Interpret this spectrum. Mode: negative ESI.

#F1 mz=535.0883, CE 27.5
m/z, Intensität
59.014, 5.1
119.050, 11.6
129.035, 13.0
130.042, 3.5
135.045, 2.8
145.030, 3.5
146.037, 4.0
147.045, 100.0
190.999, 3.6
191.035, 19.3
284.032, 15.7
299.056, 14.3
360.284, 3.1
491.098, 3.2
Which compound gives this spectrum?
Best ion formula, uncertain: C27H19O12-. Estimated probability 0.60.
Annotated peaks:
- 59.014 C2H3O2-
- 119.050 C8H7O-
- 129.035 C9H5O-
- 147.045 C9H7O2-
- 191.035 C10H7O4-
- 284.032 C15H8O6-•
- 299.056 C16H11O6-
